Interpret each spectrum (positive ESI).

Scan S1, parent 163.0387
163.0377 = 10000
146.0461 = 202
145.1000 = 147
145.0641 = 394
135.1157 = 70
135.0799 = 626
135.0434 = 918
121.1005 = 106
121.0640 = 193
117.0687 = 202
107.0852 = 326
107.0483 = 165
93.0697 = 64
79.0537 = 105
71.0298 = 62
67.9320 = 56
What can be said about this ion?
Tentative composition C9H7O3+. This spectrum alone may not be enough to confirm it. RT = 0.0 min

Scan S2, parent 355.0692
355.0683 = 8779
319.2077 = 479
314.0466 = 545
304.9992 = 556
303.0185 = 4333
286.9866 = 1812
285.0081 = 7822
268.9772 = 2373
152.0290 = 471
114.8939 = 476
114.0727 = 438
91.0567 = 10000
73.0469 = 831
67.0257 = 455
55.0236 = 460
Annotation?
Reads as siloxane background ion. A better scan would help confirm this. Estimated probability 0.93. RT = 0.2 min

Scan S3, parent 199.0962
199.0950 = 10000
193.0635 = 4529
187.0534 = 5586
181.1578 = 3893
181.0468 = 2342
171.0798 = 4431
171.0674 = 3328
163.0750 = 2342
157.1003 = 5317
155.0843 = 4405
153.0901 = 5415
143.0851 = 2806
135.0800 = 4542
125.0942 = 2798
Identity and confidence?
Tentative composition C10H15O4+. RT = 0.2 min

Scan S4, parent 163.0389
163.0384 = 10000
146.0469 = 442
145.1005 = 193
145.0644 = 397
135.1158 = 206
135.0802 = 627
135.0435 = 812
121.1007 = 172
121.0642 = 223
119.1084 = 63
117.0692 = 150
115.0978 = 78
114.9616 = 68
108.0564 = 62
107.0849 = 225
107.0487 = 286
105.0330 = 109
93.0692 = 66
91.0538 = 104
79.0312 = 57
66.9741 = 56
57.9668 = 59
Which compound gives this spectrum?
Tentative composition C9H7O3+. Possibly formed in the source. RT = 0.3 min

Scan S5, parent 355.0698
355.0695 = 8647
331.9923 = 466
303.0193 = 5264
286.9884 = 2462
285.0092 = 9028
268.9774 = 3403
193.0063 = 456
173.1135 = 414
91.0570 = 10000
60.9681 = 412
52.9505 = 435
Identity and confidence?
Reads as siloxane background ion. A better scan would help confirm this. Estimated probability 0.93. RT = 0.4 min

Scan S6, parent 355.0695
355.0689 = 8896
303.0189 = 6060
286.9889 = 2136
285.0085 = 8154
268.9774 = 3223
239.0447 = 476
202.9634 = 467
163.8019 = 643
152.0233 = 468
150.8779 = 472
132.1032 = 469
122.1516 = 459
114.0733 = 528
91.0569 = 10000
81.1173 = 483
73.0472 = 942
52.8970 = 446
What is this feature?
Reads as siloxane background ion. A better scan would help confirm this. Estimated probability 0.93. RT = 0.5 min

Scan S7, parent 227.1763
227.1751 = 10000 [C12H23N2O2+ precursor]
209.1648 = 3967 [C12H21N2O+ (H2O lost)]
199.0746 = 358
100.1117 = 6660 [C6H14N+]
Best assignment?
Ion C12H23N2O2+, likely [M+H]+ of C12H22N2O2; structure open. Estimated probability 0.82. RT = 0.5 min.
Chance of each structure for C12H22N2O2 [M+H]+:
- 1,8-diazacyclotetradecane-2,7-dione, O=C1CCCCC(=O)NCCCCCCN1 37%
- not listed 63%

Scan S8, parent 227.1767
227.1747 = 10000 [C12H23N2O2+ precursor]
209.1641 = 4294 [C12H21N2O+ (H2O lost)]
199.0739 = 284
100.1115 = 6567 [C6H14N+]
Which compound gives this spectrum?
Ion C12H23N2O2+, likely [M+H]+ of C12H22N2O2; structure open. Estimated probability 0.83. RT = 0.5 min.
Chance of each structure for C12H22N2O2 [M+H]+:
- 1,8-diazacyclotetradecane-2,7-dione, O=C1CCCCC(=O)NCCCCCCN1 37%
- not listed 63%

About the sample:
Source given for the study: environmental samples
MS platform: LTQ Orbitrap Elite
Preparation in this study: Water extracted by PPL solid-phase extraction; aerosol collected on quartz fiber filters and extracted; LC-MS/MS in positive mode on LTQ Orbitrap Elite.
Setting: coastal air
Material: aerosol
Latitude and longitude as deposited: 32.63 N, 117.14 W
Method: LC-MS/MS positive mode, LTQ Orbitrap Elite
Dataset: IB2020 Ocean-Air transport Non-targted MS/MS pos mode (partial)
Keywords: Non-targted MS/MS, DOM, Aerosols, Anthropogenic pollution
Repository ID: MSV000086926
